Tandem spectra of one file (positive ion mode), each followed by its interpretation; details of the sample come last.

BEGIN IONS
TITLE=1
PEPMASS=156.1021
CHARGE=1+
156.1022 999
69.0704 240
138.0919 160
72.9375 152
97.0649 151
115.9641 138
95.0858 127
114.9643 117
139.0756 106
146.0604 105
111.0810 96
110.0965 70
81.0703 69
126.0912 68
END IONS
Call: Ion C8H14NO2+, likely [M+H]+ of C8H13NO2; structure open. (p = 0.74). It comes off at 1.2 min.
Fragment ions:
69.0704: C5H9+ (C3H5NO2 lost)
81.0703: C6H9+ (C2H5NO2 lost)
95.0858: C7H11+ (CH3NO2 lost)
97.0649: C6H9O+ (C2H5NO lost)
110.0965: C7H12N+ (CH2O2 lost)
111.0810: C7H11O+ (CH3NO lost)
126.0912: C7H12NO+ (CH2O lost)
138.0919: C8H12NO+ (H2O lost)
139.0756: C8H11O2+ (NH3 lost)
156.1022: C8H14NO2+ precursor

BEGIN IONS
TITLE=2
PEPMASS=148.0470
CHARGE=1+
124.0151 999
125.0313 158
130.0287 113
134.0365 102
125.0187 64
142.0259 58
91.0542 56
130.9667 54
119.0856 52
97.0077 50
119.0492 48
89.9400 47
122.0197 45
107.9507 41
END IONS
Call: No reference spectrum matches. Formula: undetermined. It comes off at 2.3 min.

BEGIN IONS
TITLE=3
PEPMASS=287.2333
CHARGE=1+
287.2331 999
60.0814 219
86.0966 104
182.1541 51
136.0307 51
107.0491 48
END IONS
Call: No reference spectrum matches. Ranked ion formulas (unconfirmed): C15H31N2O3+ 0.74. The first would be C15H30N2O3 as [M+H]+. Under C15H31N2O3+: peaks explained: 182.1541 C11H20NO+, 107.0491 C7H7O+, 86.0966 C5H12N+, 60.0814 C3H10N+. It comes off at 2.4 min.

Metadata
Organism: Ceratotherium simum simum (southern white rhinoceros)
Instrument: Q Exactive
Extract: methanol-water (1:1)
Health: healthy
Method: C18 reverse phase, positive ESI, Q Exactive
Sex: female
Material: feces
Title: SD Zoo - Rhino fecal samples 2019
Keywords: Rhino, fecal
Accession: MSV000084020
